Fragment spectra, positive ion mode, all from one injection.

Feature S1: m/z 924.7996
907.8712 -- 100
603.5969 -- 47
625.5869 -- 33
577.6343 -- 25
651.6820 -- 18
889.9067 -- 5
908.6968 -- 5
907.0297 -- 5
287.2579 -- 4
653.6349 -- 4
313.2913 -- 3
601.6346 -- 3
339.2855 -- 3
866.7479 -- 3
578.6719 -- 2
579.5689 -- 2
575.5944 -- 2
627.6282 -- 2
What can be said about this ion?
Ion formula probably C59H106NO6+. RT = 27.8 min

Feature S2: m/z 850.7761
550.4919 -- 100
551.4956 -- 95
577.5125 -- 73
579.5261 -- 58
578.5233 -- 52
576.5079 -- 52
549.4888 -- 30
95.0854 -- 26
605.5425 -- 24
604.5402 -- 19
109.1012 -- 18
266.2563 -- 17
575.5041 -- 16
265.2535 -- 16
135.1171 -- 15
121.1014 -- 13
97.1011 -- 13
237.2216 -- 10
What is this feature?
Ion formula C53H102NO6+; adduct and structure open. What was isolated is the M+2 isotope of that ion. RT = 27.9 min

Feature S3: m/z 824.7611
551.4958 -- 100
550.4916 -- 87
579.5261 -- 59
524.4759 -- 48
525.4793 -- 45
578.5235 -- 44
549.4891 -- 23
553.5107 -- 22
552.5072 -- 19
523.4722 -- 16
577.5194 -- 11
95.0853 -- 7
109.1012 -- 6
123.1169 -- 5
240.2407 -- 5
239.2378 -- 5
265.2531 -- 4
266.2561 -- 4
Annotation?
Ion formula probably C51H100NO6+. What was isolated is the M+2 isotope of that ion. RT = 27.9 min

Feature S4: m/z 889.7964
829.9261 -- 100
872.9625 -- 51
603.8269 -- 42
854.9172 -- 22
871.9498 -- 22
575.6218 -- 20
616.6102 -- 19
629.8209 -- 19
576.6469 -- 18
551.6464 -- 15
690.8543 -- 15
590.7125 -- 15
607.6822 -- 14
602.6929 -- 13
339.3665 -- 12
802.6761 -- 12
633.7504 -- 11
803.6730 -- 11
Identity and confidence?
Ion formula probably C55H105N2O6+. Another ion of the same compound would help confirm this. RT = 27.9 min

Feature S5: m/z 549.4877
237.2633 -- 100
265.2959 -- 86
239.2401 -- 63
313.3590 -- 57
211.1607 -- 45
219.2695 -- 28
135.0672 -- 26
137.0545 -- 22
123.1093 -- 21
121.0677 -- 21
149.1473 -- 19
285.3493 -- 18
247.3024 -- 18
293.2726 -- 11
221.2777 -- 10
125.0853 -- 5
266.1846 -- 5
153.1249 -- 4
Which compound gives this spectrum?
Ion formula C35H65O4+; adduct and structure open. A better scan would help confirm this. Much of the strong signal is not assigned to this ion. RT = 27.9 min

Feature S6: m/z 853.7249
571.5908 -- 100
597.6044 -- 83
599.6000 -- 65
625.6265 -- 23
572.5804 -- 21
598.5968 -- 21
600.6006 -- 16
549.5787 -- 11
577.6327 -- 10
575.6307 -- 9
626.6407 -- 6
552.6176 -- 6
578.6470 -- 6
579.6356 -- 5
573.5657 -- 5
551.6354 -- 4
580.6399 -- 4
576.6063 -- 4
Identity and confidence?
Ion formula C53H98NaO6+; adduct and structure open. A better scan would help confirm this. RT = 27.9 min

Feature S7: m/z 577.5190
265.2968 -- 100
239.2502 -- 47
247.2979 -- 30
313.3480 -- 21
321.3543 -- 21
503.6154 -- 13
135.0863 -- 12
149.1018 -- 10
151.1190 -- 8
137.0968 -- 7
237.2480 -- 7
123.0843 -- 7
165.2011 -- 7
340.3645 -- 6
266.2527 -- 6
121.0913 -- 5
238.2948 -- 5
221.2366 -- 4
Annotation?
Ion formula probably C37H69O4+. A better scan would help confirm this. Much of the strong signal is not assigned to this ion. RT = 28.0 min

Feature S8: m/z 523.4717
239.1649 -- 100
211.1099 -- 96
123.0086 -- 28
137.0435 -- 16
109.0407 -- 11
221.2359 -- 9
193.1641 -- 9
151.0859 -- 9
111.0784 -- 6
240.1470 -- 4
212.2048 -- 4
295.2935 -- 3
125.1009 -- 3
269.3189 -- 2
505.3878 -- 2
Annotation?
Ion formula C33H63O4+; adduct and structure open. A better scan would help confirm this. RT = 28.0 min

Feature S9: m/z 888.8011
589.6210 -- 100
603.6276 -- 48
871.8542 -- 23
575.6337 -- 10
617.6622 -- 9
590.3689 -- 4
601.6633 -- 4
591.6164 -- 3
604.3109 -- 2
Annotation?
Ion formula C56H106NO6+; adduct and structure open. A better scan would help confirm this. RT = 28.1 min

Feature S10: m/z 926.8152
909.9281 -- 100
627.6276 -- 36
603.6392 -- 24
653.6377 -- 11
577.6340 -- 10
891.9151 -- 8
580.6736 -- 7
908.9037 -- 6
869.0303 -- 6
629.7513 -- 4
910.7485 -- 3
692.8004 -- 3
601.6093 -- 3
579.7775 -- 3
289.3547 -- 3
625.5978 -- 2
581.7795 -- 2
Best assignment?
Ion formula probably C59H108NO6+. RT = 28.1 min

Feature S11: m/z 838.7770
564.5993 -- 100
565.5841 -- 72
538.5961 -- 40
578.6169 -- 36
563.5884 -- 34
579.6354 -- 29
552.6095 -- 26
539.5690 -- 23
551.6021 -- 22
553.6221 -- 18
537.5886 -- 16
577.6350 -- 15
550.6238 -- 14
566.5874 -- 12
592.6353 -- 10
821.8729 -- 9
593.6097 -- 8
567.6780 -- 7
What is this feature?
Ion formula probably C52H102NO6+. What was isolated is the M+2 isotope of that ion. RT = 28.2 min

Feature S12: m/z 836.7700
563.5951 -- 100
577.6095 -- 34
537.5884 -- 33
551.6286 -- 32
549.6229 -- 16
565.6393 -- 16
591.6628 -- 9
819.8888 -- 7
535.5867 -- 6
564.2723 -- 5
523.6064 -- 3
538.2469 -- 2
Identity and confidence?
Ion formula C52H102NO6+; adduct and structure open. A better scan would help confirm this. RT = 28.2 min

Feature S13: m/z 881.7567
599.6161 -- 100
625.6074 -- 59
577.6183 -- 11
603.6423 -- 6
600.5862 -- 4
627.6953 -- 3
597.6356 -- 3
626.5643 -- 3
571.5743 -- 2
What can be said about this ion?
Ion formula C55H102NaO6+; adduct and structure open. A better scan would help confirm this. RT = 28.4 min

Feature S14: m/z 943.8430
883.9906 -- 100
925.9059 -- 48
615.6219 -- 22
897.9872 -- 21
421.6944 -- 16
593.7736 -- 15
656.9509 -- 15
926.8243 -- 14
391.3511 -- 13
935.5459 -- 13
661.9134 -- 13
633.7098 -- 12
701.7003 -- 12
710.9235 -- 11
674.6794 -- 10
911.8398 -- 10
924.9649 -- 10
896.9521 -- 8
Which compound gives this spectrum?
Ion formula probably C59H111N2O6+. Another ion of the same compound would help confirm this. RT = 28.4 min

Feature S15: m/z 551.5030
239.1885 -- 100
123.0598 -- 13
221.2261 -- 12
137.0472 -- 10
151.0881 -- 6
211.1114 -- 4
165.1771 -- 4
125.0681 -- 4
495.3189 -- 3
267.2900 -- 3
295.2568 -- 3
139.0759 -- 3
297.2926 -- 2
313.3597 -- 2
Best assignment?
Ion formula C35H67O4+; adduct and structure open. A better scan would help confirm this. RT = 28.5 min

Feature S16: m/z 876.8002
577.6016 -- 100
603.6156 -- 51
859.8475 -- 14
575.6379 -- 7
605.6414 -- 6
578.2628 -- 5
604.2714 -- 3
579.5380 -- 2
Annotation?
Ion formula C55H106NO6+; adduct and structure open. A better scan would help confirm this. RT = 28.5 min

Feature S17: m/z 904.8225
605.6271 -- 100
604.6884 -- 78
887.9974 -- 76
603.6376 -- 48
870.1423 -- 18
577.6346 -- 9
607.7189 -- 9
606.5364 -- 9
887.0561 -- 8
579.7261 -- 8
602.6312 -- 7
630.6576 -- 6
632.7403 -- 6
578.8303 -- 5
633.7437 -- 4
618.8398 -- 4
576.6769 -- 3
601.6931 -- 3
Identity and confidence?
Ion formula probably C57H108NO6+. What was isolated is the M+2 isotope of that ion. RT = 28.5 min

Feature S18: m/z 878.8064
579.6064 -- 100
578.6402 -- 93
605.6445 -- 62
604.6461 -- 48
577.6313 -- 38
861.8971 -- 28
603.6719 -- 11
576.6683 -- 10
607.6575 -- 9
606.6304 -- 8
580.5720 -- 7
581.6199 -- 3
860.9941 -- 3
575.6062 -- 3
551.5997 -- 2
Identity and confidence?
Ion formula probably C55H106NO6+. What was isolated is the M+2 isotope of that ion. RT = 28.5 min

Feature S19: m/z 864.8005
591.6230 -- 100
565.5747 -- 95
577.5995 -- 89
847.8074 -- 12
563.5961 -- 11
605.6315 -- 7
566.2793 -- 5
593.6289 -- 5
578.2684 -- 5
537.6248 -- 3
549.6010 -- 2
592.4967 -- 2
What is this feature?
Ion formula C54H106NO6+; adduct and structure open. A better scan would help confirm this. RT = 28.6 min

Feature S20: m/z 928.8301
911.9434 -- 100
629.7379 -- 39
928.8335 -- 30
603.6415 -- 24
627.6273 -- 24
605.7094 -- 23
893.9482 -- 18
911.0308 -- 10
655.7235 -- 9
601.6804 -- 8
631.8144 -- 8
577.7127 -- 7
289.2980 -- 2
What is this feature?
Ion formula probably C59H110NO6+. A better scan would help confirm this. RT = 28.6 min

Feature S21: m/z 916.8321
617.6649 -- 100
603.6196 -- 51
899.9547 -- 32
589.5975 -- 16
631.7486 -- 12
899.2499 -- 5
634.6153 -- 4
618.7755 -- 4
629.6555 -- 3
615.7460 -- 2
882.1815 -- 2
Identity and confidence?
Ion formula probably C58H110NO6+. RT = 28.7 min

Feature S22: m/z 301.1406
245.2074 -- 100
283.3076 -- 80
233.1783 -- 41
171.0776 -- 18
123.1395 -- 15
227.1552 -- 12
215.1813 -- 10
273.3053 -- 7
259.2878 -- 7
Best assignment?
Ion formula probably C16H22NaO4+. A better scan would help confirm this. Much of the strong signal is not assigned to this ion. RT = 28.7 min

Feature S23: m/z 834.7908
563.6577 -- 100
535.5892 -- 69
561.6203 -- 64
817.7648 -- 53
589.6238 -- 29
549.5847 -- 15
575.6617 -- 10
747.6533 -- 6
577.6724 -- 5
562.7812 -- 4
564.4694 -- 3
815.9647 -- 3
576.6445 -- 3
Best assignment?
Ion formula probably C53H104NO5+. RT = 28.7 min

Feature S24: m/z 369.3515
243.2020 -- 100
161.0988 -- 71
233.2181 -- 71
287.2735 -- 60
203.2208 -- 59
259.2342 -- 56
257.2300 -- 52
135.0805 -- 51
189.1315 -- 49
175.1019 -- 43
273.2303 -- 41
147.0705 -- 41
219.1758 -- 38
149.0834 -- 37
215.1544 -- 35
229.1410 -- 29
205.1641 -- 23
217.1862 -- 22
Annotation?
Ion formula C27H45+; adduct and structure open. A better scan would help confirm this. Much of the strong signal is not assigned to this ion. RT = 28.8 min

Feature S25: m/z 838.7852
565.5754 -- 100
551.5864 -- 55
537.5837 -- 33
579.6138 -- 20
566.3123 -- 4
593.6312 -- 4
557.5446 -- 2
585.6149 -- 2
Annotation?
Ion formula C52H104NO6+; adduct and structure open. A better scan would help confirm this. RT = 28.8 min

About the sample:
Source: Homo sapiens
Instrument: LTQ Orbitrap Velos
Study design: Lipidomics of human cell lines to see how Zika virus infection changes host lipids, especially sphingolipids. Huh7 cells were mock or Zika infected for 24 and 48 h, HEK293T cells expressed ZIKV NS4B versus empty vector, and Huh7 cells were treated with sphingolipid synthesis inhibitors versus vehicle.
This injection: material: cultured cells (lipid extract); strain: HEK293T cell line; method: positive ion mode lipidomics, LC-MS/MS; genotype: empty vector control
Study: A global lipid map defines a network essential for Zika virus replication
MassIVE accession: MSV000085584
